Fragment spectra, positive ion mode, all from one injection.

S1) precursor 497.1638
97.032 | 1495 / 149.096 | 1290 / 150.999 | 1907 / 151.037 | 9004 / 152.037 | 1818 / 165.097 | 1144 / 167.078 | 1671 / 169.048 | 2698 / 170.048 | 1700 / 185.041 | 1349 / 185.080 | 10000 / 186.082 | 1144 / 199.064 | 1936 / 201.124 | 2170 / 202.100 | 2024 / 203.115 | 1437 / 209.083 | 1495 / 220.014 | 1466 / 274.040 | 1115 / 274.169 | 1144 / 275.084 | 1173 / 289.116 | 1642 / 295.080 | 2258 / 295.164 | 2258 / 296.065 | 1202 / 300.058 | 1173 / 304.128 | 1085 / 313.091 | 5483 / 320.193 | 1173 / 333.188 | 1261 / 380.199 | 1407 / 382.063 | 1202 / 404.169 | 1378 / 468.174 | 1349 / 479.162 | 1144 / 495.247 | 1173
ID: Tentative composition C23H29O12+. Observed at 165 s.
Chance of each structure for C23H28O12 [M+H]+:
- COc1cc(C(=O)OCC2OC(Oc3cc(OC)c(OC)c(OC)c3)C(O)C(O)C2O)ccc1O 20%
- COc1cc(C(=O)OCC2OC(OC3OC=CC4C(O)C5OC5(C)C34)C(O)C(O)C2O)ccc1O (in silico) 3%
- not listed 77%
Peaks:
- 149.096 C10H13O+
- 151.037 C8H7O3+
- 169.048 C8H9O4+
- 185.080 C9H13O4+
- 209.083 C11H13O4+
- 289.116 C9H21O10+
- 295.080 C14H15O7+
- 313.091 C14H17O8+ (C9H12O4 lost)

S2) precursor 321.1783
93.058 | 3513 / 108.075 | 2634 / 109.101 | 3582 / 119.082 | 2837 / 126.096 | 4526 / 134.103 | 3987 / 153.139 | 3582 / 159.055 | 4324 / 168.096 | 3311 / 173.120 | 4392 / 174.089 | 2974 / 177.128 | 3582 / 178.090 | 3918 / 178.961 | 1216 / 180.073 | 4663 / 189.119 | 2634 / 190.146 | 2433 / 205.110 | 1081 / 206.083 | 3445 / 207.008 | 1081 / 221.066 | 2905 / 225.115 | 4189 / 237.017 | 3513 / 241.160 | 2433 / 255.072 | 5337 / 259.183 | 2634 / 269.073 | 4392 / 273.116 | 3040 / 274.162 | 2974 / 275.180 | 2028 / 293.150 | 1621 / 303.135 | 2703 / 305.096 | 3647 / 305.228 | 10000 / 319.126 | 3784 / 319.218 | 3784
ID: Precursor loses C2H4 to 293.150. Fragments with one fitting formula: 153.139 C9H17N2+. Observed at 209 s.

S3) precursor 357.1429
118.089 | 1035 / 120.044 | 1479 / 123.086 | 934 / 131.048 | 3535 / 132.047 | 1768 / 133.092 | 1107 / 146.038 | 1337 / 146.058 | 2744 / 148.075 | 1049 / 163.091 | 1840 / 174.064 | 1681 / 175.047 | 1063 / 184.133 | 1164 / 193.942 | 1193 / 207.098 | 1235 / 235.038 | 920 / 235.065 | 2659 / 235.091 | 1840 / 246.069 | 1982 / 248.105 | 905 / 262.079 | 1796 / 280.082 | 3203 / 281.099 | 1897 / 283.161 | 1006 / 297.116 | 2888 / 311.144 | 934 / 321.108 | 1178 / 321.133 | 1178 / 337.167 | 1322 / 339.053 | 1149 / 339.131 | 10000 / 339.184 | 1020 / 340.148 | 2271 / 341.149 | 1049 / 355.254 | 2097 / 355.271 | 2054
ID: Unknown. Observed at 210 s.

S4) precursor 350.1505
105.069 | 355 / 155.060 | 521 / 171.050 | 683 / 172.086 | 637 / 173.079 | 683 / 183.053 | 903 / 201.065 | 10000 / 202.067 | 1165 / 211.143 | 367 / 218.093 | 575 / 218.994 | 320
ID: Tentative composition C20H20N3O3+. This scan alone may not settle the call. Observed at 221 s.
Peaks:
- 155.060 C10H7N2+ (C10H13NO3 lost)
- 172.086 C10H10N3+ (C10H10O3 lost)
- 201.065 C11H9N2O2+ (C9H11NO lost)
- 218.093 C11H12N3O2+ (C9H8O lost)

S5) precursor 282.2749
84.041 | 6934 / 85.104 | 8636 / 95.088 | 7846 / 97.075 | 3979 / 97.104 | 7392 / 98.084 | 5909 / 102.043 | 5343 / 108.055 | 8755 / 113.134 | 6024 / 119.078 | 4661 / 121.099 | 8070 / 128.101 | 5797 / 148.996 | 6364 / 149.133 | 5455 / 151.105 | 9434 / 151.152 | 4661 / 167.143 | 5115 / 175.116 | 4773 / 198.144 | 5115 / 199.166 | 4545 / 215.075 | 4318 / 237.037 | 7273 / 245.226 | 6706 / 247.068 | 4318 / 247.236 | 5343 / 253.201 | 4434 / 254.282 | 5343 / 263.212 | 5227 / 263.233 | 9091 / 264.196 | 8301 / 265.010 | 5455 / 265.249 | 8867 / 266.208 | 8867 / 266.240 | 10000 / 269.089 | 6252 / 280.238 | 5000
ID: Precursor loses NH3 to 265.249, CO to 254.282. Observed at 331 s.

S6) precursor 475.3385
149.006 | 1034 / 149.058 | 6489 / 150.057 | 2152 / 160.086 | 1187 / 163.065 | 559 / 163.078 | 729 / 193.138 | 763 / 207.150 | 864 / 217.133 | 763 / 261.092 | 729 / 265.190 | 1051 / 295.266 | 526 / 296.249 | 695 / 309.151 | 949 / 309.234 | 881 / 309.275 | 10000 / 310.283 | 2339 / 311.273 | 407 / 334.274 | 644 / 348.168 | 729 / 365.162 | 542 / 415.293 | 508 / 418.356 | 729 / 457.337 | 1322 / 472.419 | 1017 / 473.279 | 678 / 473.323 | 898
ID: Tentative composition C29H47O5+. This scan alone may not settle the call. Some main peaks are unassigned, so the spectrum may be mixed. Observed at 526 s.

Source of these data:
Sample origin: Homo sapiens
Instrument: maXis
Method: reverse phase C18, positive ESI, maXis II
Clinical group: deceased
Extract: 80% methanol
Material: skin swab
Treatment: decomposition of donor body outdoors
Data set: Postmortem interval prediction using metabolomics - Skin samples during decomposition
